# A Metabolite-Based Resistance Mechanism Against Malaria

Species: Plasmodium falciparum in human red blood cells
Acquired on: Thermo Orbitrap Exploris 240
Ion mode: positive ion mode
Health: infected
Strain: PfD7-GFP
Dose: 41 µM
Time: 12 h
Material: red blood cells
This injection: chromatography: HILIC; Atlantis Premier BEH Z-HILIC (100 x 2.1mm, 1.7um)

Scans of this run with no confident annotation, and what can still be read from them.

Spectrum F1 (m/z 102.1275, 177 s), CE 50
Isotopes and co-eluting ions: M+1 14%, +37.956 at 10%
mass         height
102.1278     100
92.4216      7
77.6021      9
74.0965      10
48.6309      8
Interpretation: Composition C6H16N+; not identified further. A better scan would help confirm this.

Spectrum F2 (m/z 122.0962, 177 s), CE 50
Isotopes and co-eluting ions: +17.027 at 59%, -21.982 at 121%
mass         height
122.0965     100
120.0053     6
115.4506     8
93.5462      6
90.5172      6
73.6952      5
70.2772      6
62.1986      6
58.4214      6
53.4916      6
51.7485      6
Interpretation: Best ion formula, uncertain: C8H12N+. Another ion of the same compound would help confirm this.

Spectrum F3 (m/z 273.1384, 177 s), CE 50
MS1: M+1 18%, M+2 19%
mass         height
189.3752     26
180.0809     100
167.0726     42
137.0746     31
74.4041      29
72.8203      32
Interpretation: Composition C19H17N2+; not identified further. A better scan would help confirm this.
Assigned peaks: m/z 167.0726 C12H9N+• | m/z 180.0809 C13H10N+
Chance of each structure for C19H16N2 [M+H]+: 9-(2-pyridin-2-ylethyl)carbazole, c1ccc(CCn2c3ccccc3c3ccccc32)nc1: 0.07 | 9-(2-pyridin-4-ylethyl)carbazole, c1ccc2c(c1)c1ccccc1n2CCc1ccncc1: 0.05 | none of these: 0.88

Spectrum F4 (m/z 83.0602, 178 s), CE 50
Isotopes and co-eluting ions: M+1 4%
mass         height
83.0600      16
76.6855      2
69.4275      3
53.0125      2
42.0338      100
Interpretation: Composition C4H7N2+; not identified further. A better scan would help confirm this.
Assigned peaks: m/z 42.0338 C2H4N+ | m/z 83.0600 precursor

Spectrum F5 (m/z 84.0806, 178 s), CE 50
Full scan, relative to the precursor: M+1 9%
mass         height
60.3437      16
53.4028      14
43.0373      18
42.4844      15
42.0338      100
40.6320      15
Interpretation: Composition C5H10N+; not identified further. Possibly formed in the source.
Assigned peaks: m/z 42.0338 C2H4N+

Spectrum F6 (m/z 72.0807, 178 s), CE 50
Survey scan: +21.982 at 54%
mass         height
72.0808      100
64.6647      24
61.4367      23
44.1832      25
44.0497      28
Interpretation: Composition C4H10N+; not identified further. A better scan would help confirm this.

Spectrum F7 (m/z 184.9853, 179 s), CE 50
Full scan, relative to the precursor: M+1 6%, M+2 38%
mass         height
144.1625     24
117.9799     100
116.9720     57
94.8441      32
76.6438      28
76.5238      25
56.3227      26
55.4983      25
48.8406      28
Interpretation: Reads as inorganic or metal-containing ion. A better scan would help confirm this.

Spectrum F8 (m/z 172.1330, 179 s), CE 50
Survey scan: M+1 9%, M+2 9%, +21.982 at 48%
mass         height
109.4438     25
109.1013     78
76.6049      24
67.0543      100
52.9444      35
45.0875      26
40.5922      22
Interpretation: Composition C9H18NO2+; not identified further.
Assigned peaks: m/z 67.0543 C5H7+ | m/z 109.1013 C8H13+
